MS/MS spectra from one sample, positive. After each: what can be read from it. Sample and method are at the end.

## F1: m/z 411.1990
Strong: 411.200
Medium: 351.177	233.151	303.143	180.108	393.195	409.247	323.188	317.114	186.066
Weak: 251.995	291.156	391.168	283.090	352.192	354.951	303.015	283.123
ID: Ion formula probably C19H32NaO8+. Retention time: 3.3 min.

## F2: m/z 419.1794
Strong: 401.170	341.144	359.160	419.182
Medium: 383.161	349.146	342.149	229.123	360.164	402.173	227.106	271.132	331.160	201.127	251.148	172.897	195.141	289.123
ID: Ion formula probably C21H27N2O7+. This scan alone may not settle the call. Retention time: 3.8 min.

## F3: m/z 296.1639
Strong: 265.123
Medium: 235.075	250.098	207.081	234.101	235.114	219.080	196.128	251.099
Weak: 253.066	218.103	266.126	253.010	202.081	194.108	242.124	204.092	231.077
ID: Precursor loses CH5N to 265.123. Ranked ion formulas (unconfirmed): C19H22NO2+, score 0.71. Top candidate: [M+H]+ of C19H21NO2. Assuming C19H22NO2+: peaks explained: 265.123 C18H17O2+, 219.080 C16H11O+, 207.081 C15H11O+. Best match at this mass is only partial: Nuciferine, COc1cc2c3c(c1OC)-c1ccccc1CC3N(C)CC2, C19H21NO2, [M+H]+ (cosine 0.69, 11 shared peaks). Retention time: 3.9 min.

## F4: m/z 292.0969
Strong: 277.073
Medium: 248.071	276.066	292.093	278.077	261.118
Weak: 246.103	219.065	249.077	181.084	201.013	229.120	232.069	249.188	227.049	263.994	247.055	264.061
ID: Ranked ion formulas (unconfirmed): C18H14NO3+, score 0.83. Top candidate: [M+H]+ of C18H13NO3. Assuming C18H14NO3+: assigned ions: 276.066 C17H10NO3+, 248.071 C16H10NO2+. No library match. Retention time: 4.4 min.

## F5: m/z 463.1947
Strong: 193.085 [C11H13O3+]	211.097 [C11H15O4+]
Medium: 192.079 [C11H12O3+•]	194.093 [C11H14O3+•]	179.073	172.048	209.139 [C9H21O5+]	394.081	294.070	315.964	237.061 [C8H13O8+]	323.046	196.077	199.108	351.667	378.113	192.114 [C12H16O2+•]	461.242
ID: Ion formula probably C24H31O9+. Estimated probability 0.54. Retention time: 4.4 min.

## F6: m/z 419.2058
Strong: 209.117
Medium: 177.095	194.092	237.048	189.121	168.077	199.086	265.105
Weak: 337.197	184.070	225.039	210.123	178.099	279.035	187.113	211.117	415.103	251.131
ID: C23H31O7+; most likely C23H30O7 as [M+H]+. No structure assigned. Retention time: 4.7 min.

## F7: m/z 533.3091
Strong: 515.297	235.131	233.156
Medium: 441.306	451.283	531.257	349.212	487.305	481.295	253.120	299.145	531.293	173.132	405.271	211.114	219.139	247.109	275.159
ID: Precursor loses H2O to 515.297, CH2O2 to 487.305. No confident formula. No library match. Retention time: 4.8 min.

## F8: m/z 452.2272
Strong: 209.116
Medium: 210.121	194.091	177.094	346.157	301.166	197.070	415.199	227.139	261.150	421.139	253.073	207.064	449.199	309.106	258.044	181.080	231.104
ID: Ion formula probably C23H34NO8+. Retention time: 5.0 min.

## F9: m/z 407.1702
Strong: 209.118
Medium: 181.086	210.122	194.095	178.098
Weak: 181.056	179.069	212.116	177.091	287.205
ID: The ion is C21H27O8+. This ion alone may not settle the call. Retention time: 5.2 min.

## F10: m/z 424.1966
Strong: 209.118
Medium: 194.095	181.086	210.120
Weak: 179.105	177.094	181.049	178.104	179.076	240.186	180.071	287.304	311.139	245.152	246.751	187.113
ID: C21H30NO8+; most likely C21H29NO8 as [M+H]+. No structure assigned. Retention time: 5.2 min.

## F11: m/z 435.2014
Strong: 209.117 [C12H17O3+]
Medium: 194.095	178.098 [C11H14O2+•]	210.118	179.071 [C10H11O3+]	181.085 [C10H13O3+]
Weak: 182.089	195.091	343.151	285.107	420.290	168.076	246.189	327.097	201.138	303.059	390.245	169.087
ID: C23H31O8+; most likely C23H30O8 as [M+H]+. No structure assigned. This scan alone may not settle the call. Estimated probability 0.75. Retention time: 5.3 min.

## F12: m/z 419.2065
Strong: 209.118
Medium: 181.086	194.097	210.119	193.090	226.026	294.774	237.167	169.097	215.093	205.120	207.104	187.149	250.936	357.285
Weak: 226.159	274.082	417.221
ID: C23H31O7+; most likely C23H30O7 as [M+H]+. No structure assigned. Retention time: 5.3 min.

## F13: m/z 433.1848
Strong: 209.117 [C12H17O3+]
Medium: 181.086 [C10H13O3+]	194.092
Weak: 178.113	210.124	307.156	179.070 [C10H11O3+]	197.129	202.161	286.109	177.089	340.173	341.101	344.085	407.225	187.070	223.100	195.102 [C11H15O3+]
ID: C23H29O8+; most likely C23H28O8 as [M+H]+. No structure assigned. Estimated probability 0.83. Retention time: 5.4 min.

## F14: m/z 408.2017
Strong: 209.117 [C12H17O3+ (C9H13NO4 lost)]
Medium: 194.093 [C11H14O3+•]	181.085 [C10H13O3+]	210.119
Weak: 178.098	182.089	179.071
ID: C21H30NO7+; most likely C21H26O7 as [M+NH4]+. No structure assigned. Likely class: Benzene and substituted derivatives. Estimated probability 0.88. Retention time: 5.7 min.
Structure candidates for C21H26O7 [M+NH4]+, most likely first: 0.39 COc1cc(CC(C)Oc2c(OC)cc(C=O)cc2OC)cc(OC)c1OC; 0.03 COC(=O)c1ccc(OC(C)Cc2cc(OC)c(OC)c(OC)c2)c(OC)c1 (in silico); 0.58 other

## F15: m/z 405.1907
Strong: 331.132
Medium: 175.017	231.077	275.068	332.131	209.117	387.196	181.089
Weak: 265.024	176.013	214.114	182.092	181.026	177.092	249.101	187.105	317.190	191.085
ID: The ion is C22H29O7+. This scan alone may not settle the call. Retention time: 5.7 min.

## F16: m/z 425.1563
Strong: 216.075 [C11H13NaO3+•]
Medium: 217.081	201.065
Weak: 173.135	354.981	214.093	286.012	274.091	213.124	265.056	215.068 [C11H12NaO3+]	279.223	263.999	309.074 [C16H14NaO5+ (C6H12O2 lost)]	213.086	365.183	308.914	288.211
ID: Ion formula probably C22H26NaO7+. Estimated probability 0.85. Retention time: 5.7 min.
Structure candidates for C22H26O7 [M+Na]+, most likely first: 0.04 C=CCc1cc(OC)c(OC(C)C(O)c2cc(OC)c3c(c2)OCO3)c(OC)c1; 0.03 CC=Cc1cc(OC)c(OC(C)C(O)c2cc(OC)c3c(c2)OCO3)c(OC)c1; 0.03 CC=Cc1cc(OC)c(OC(C)C(=O)c2cc(OC)c(O)c(OC)c2)c(OC)c1; 0.90 other

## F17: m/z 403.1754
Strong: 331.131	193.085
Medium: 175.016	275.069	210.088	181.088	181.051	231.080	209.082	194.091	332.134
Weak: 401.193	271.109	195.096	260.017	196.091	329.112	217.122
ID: Ion formula probably C22H27O7+. This ion alone may not settle the call. Retention time: 5.7 min.

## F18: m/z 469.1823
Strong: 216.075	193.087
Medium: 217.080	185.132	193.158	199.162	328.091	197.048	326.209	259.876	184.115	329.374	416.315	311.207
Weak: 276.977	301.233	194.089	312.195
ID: Ion formula probably C24H30NaO8+. Retention time: 6.0 min.

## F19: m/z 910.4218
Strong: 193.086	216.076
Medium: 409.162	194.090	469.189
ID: The ion is C48H64NO16+. This ion alone may not settle the call. Retention time: 6.0 min.

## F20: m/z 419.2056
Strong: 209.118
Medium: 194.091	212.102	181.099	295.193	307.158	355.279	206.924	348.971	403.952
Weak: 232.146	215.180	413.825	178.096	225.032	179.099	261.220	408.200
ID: Ion formula probably C23H31O7+. Retention time: 6.1 min.

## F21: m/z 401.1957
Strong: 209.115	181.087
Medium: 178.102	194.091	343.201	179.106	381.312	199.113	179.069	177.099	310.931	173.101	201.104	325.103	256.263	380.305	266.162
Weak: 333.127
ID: The ion is C23H29O6+. Retention time: 6.4 min.

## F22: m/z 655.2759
Strong: 193.084 [C9H11N3O2+•]
Medium: 209.122	655.267	194.096 [C14H12N+]	249.145 [C10H21N2O5+]	369.164	210.087 [C9H12N3O3+]	425.194	363.219	323.137 [C16H21NO6+•]	531.250 [C31H35N2O6+ (C5H4N2O2 lost)]	453.200	287.133 [C11H19N4O5+]	375.247	517.251	251.089 [C11H13N3O4+•]	221.115 [C11H15N3O2+•]	181.087 [C10H13O3+]
ID: Ion formula probably C36H39N4O8+. Estimated probability 0.81. Retention time: 6.7 min.

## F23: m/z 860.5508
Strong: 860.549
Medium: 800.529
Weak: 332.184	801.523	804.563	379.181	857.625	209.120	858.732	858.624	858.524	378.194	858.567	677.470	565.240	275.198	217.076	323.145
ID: Precursor loses C2H4O2 to 800.529. No confident formula. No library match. Retention time: 9.6 min.

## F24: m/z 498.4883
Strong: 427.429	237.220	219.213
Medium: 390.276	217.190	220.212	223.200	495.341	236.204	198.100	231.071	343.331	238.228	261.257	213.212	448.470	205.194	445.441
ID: Ion formula probably C31H64NO3+. Much of the strong signal is not assigned to this ion. Retention time: 10.0 min.

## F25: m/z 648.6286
Strong: 364.356 [C24H46NO+]
Medium: 365.358	366.369
Weak: 177.086	646.587	247.091	209.149	354.367	351.212	262.248	273.151	255.091	273.189	295.174	391.379	629.549	235.091	457.363
ID: Ion formula probably C42H82NO3+. Estimated probability 0.81. Retention time: 10.7 min.

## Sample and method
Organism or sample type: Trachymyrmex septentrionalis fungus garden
Mass spectrometer: maXis
Material: fungus garden
Method: C18 reversed phase, ESI, maXis Q-TOF
Extract: dichloromethane/methanol
Project: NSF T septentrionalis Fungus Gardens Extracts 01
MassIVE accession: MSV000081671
